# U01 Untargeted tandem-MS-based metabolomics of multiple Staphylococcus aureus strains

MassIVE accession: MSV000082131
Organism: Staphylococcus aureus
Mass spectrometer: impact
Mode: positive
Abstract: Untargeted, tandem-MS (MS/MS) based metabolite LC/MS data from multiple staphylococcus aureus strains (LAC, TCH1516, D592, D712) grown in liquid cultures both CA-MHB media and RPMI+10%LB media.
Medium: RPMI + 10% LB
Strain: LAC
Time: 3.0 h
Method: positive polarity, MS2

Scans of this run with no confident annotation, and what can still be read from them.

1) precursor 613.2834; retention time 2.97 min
LARGE: m/z 199.1041 [C7H13N5O2+•], 226.1171 [C10H16N3O3+], 227.1032 [C11H11N6+], 344.1804 [C15H26N3O6+]
MEDIUM: m/z 217.1183 [C10H13N6+], 229.1170, 244.1279 [C10H18N3O4+], 314.1404, 314.1702 [C14H24N3O5+], 326.1719 [C20H24NO3+], 331.1578, 339.1632, 345.1876, 367.1597
Annotation?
Ion C26H41N6O11+, likely [M+H]+ of C26H40N6O11; structure open. A better scan would help confirm this.
Ranked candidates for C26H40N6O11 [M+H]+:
  CC(NC(=O)C1CCC(=O)N1)C(=O)NC(CO)C(=O)N1CCCC1C(=O)NC(CCC(=O)O)C(=O)NC(C(=O)O)C(C)C (in silico): 0.11
  something else: 0.89

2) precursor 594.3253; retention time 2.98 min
LARGE: m/z 155.0804 [C7H11N2O2+], 183.1488 [C10H19N2O+], 230.1120 [C9H16N3O4+], 252.1365 [C17H18NO+], 337.2250 [C22H29N2O+], 365.2202 [C23H29N2O2+], 594.3182 [C27H44N7O8+ precursor]
MEDIUM: m/z 129.1022 [C6H13N2O+], 211.1451, 217.1174, 240.1740 [C17H22N+], 253.1353, 314.1650, 338.2352
What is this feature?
[M+H]+ of C27H43N7O8; a weak lead is CCC(C)C(NC(=O)C1CCCN1C(=O)CNC(=O)C1CCCN1)C(=O)N1CCCC1C(=O)NC(CC(N)=O)C(=O)O or something close to it.
Ranked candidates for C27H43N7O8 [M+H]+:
  CCC(C)C(NC(=O)C1CCCN1C(=O)CNC(=O)C1CCCN1)C(=O)N1CCCC1C(=O)NC(CC(N)=O)C(=O)O: 0.43
  something else: 0.57

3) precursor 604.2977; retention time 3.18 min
LARGE: m/z 136.0744 [C8H10NO+], 169.1326 [C9H17N2O+], 197.1272 [C10H17N2O2+], 227.1011 [C10H15N2O4+], 233.1272 [C13H17N2O2+], 261.1221 [C14H17N2O3+], 326.1694 [C15H24N3O5+], 360.1899 [C19H26N3O4+], 441.2333, 489.2328 [C24H33N4O7+ (C5H9NO2 lost)], 490.2361, 604.2976 [C29H42N5O9+ precursor]
MEDIUM: m/z 327.1728, 461.2389
What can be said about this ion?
[M+H]+ of C29H41N5O9; probably beta-casochemotide-1, CC(C)C(NC(=O)C1CCCN1C(=O)C(N)Cc1ccc(O)cc1)C(=O)NC(CCC(=O)O)C(=O)N1CCCC1C(=O)O or a near isomer.
Ranked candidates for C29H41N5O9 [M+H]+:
  beta-casochemotide-1, CC(C)C(NC(=O)C1CCCN1C(=O)C(N)Cc1ccc(O)cc1)C(=O)NC(CCC(=O)O)C(=O)N1CCCC1C(=O)O: 0.74
  something else: 0.26

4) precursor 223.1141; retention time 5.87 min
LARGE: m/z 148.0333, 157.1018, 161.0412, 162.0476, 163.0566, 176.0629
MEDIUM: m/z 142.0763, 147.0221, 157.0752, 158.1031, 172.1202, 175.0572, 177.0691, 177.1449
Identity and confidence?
Best ion formula, uncertain: C13H19OS+. The call may need more than this one scan.

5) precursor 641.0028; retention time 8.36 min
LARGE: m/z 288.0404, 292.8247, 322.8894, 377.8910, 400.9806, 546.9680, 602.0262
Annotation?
Reads as inorganic or metal-containing ion.
